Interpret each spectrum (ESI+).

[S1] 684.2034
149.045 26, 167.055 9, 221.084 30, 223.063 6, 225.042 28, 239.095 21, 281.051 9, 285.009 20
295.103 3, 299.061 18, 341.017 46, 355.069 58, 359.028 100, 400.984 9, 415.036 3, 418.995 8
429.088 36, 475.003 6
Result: Reads as siloxane background ion. Confidence 0.95. Elutes at 9 s.

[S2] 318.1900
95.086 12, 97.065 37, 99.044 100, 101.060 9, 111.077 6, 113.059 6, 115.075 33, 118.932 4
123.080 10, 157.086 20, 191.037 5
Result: Ion C15H28NO6+, likely [M+NH4]+ of C15H24O6; structure open. Confidence 0.88. Elutes at 20 s.
Assigned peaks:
- m/z 95.086 C7H11+
- m/z 97.065 C6H9O+
- m/z 99.044 C5H7O2+
- m/z 101.060 C5H9O2+
- m/z 113.059 C6H9O2+
- m/z 115.075 C6H11O2+
- m/z 123.080 C8H11O+
- m/z 157.086 C8H13O3+

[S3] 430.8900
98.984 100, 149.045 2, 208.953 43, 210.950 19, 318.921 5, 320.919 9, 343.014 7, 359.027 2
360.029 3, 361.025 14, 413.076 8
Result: Reads as inorganic or metal-containing ion. Confidence 0.80. Elutes at 60 s.

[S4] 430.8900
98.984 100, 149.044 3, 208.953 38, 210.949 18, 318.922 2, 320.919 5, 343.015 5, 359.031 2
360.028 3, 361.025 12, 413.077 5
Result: Reads as inorganic or metal-containing ion. Confidence 0.80. Elutes at 128 s.

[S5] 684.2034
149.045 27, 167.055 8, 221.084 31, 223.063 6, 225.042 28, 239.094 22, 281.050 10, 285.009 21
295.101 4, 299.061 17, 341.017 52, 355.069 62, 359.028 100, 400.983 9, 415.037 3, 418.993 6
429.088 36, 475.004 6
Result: Reads as siloxane background ion. Confidence 0.95. Elutes at 137 s.

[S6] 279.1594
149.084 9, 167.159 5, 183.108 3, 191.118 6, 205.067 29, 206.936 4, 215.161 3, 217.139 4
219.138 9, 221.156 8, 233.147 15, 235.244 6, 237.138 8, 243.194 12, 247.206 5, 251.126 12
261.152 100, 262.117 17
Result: Best ion formula, uncertain: C16H23O4+. Elutes at 158 s.

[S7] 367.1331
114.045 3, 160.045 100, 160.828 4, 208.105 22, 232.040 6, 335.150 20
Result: The ion is C17H23N2O5S+. A better scan would help confirm this. Much of the strong signal is not assigned to this ion. Elutes at 161 s.

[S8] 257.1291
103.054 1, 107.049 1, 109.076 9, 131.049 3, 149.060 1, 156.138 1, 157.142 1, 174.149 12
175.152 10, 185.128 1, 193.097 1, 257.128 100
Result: By mass alone: 109.076 C6H9N2+, 103.054 C8H7+. No formula scored well. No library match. Elutes at 164 s.

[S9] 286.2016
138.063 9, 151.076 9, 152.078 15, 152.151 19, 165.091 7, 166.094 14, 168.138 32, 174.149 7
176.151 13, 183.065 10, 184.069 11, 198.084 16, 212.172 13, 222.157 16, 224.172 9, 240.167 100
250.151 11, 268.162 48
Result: Best ion formula, uncertain: C15H28NO4+. A better scan would help confirm this. Much of the strong signal is not assigned to this ion. Elutes at 165 s.

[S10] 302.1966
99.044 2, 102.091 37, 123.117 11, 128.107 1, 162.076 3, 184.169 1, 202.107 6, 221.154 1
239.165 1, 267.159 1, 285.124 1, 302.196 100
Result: [M+H]+ of C15H27NO5; a weak lead is CC1(C)CC(OC(=O)CCC(=O)O)CC(C)(C)N1CCO or something close to it. Confidence 0.50. Elutes at 167 s.
Assigned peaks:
- m/z 99.044 C5H7O2+
- m/z 102.091 C5H12NO+
- m/z 123.117 C9H15+
- m/z 162.076 C6H12NO4+
- m/z 202.107 C9H16NO4+
- m/z 302.196 C15H28NO5+ (precursor)
Candidates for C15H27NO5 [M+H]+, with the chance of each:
- CC1(C)CC(O)CC(C)(C)N1CCOC(=O)CCC(=O)O (0.30)
- CC1(C)CC(OC(=O)CCC(=O)O)CC(C)(C)N1CCO (0.30)
- not listed (0.40)

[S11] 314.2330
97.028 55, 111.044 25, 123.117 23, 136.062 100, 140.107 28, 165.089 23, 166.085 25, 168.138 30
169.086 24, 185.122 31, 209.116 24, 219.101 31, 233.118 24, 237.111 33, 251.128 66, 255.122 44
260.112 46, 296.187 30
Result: Best ion formula, uncertain: C17H32NO4+. A better scan would help confirm this. Confidence 0.81. Elutes at 169 s.
Assigned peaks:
- m/z 97.028 C5H5O2+
- m/z 111.044 C6H7O2+
- m/z 123.117 C9H15+
- m/z 136.062 C4H10NO4+
- m/z 140.107 C8H14NO+
- m/z 166.085 C9H12NO2+
- m/z 168.138 C10H18NO+
- m/z 169.086 C9H13O3+

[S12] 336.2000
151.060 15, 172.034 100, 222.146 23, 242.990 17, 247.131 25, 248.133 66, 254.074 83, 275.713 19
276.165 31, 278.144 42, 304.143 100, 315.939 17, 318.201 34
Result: Best ion formula, uncertain: C15H30NO7+. This ion alone may not settle the call. Elutes at 189 s.

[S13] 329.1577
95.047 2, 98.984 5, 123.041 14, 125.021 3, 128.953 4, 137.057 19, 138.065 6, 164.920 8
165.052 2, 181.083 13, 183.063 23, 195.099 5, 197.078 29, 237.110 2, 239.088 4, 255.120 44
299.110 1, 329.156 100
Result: Ion C14H26NaO7+, likely [M+Na]+ of C14H26O7; structure open. Confidence 0.72. Elutes at 195 s.
Assigned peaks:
- m/z 123.041 C5H8NaO2+
- m/z 125.021 C4H6NaO3+
- m/z 137.057 C6H10NaO2+
- m/z 165.052 C7H10NaO3+
- m/z 181.083 C8H14NaO3+
- m/z 183.063 C7H12NaO4+
- m/z 195.099 C9H16NaO3+
- m/z 197.078 C8H14NaO4+
- m/z 239.088 C10H16NaO5+ (loss of C4H10O2)
- m/z 255.120 C11H20NaO5+ (loss of C3H6O2)
- m/z 329.156 C14H26NaO7+ (precursor)

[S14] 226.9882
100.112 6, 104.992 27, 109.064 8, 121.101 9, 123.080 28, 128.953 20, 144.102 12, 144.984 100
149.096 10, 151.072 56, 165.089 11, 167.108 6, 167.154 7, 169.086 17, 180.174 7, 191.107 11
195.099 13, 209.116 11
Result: Reads as salt cluster ion (C4H7O5Na4+). Confidence 0.97. Elutes at 197 s.

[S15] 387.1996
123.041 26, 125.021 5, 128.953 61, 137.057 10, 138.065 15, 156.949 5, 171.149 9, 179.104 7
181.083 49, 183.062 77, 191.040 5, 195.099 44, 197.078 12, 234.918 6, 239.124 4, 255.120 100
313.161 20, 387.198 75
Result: Ion C17H32NaO8+, likely [M+Na]+ of C17H32O8; structure open. Confidence 0.83. Elutes at 199 s.
Assigned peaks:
- m/z 123.041 C5H8NaO2+
- m/z 125.021 C4H6NaO3+
- m/z 137.057 C6H10NaO2+
- m/z 179.104 C9H16NaO2+
- m/z 181.083 C8H14NaO3+
- m/z 183.062 C7H12NaO4+
- m/z 195.099 C9H16NaO3+
- m/z 197.078 C8H14NaO4+
- m/z 239.124 C11H20NaO4+
- m/z 255.120 C11H20NaO5+
- m/z 313.161 C14H26NaO6+ (loss of C3H6O2)
- m/z 387.198 C17H32NaO8+ (precursor)

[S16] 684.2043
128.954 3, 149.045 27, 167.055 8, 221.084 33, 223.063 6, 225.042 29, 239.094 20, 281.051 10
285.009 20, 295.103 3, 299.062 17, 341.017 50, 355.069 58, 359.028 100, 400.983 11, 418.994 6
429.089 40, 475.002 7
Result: Reads as siloxane background ion. Confidence 0.95. Elutes at 207 s.

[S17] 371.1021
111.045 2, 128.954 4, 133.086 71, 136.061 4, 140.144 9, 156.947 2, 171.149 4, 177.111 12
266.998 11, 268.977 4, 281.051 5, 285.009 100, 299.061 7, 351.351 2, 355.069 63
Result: Reads as siloxane background ion. Confidence 0.95. Elutes at 213 s.

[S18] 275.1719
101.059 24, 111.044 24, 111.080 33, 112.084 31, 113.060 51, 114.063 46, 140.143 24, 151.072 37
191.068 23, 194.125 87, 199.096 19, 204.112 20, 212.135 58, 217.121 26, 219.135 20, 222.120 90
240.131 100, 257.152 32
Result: By mass alone: 140.143 C9H18N+. No formula scored well. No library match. Elutes at 230 s.

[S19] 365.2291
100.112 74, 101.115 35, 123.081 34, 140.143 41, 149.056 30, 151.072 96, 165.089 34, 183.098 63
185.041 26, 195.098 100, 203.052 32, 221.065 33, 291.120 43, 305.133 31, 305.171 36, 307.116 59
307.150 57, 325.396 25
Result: By mass alone: 140.143 C9H18N+, 100.112 C6H14N+. No formula scored well. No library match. Elutes at 234 s.

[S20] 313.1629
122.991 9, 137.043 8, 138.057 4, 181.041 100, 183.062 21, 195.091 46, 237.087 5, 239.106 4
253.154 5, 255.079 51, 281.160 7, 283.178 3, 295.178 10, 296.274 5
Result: Best ion formula, uncertain: C14H26NaO6+. A better scan would help confirm this. Much of the strong signal is not assigned to this ion. Elutes at 236 s.

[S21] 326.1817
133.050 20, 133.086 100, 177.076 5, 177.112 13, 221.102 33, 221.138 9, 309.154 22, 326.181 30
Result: [M+NH4]+ of C13H24O8; best candidate, uncertain: 1,3,6,9,12,15,18-heptaoxacycloicosan-2-one, O=C1OCCOCCOCCOCCOCCOCCO1. Confidence 0.70. Elutes at 239 s.
Assigned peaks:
- m/z 133.050 C5H9O4+
- m/z 133.086 C6H13O3+
- m/z 177.076 C7H13O5+
- m/z 177.112 C8H17O4+
- m/z 221.102 C9H17O6+
- m/z 221.138 C10H21O5+
- m/z 309.154 C13H25O8+ (loss of NH3)
- m/z 326.181 C13H28NO8+ (precursor)
Candidates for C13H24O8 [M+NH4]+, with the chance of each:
- 1,3,6,9,12,15,18-heptaoxacycloicosan-2-one, O=C1OCCOCCOCCOCCOCCOCCO1 (0.70)
- 1,4,7,10,13,16-hexaoxacyclooctadecane-2-carboxylic acid, O=C(O)C1COCCOCCOCCOCCOCCO1 (0.05)
- not listed (0.25)

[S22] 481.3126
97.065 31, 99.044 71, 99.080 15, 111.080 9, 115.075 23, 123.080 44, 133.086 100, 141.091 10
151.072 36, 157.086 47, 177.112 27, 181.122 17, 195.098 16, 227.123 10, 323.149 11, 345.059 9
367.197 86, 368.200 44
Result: No formula scored well. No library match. Elutes at 249 s.

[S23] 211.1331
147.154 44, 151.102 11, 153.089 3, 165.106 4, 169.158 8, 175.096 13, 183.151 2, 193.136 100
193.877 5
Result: The ion is C12H19O3+. A better scan would help confirm this. Much of the strong signal is not assigned to this ion. Elutes at 258 s.

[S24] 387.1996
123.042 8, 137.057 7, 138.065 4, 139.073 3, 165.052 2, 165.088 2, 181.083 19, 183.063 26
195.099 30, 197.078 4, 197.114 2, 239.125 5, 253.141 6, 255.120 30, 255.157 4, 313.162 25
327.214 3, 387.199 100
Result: Ion C17H32NaO8+, likely [M+Na]+ of C17H32O8; structure open. Confidence 0.86. Elutes at 262 s.
Assigned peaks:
- m/z 123.042 C5H8NaO2+
- m/z 137.057 C6H10NaO2+
- m/z 139.073 C6H12NaO2+
- m/z 165.052 C7H10NaO3+
- m/z 165.088 C8H14NaO2+
- m/z 181.083 C8H14NaO3+
- m/z 183.063 C7H12NaO4+
- m/z 195.099 C9H16NaO3+
- m/z 197.078 C8H14NaO4+
- m/z 197.114 C9H18NaO3+
- m/z 239.125 C11H20NaO4+
- m/z 253.141 C12H22NaO4+
- m/z 255.120 C11H20NaO5+
- m/z 255.157 C12H24NaO4+
- m/z 387.199 C17H32NaO8+ (precursor)

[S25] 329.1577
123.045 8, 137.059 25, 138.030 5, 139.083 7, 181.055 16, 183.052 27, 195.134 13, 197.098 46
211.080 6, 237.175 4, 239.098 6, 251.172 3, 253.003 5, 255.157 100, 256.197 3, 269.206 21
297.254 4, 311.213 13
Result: Neutral losses: C2H2O3 to 255.157. By mass alone: 123.045 C7H7O2+. No formula scored well. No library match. Elutes at 263 s.

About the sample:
Species: Homo sapiens
Instrument: LTQ Orbitrap Velos
Method: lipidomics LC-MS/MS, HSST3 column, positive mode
Material: primary lung fibroblasts
Treatment: icMERS-CoV infection
Time: 12 h
Study: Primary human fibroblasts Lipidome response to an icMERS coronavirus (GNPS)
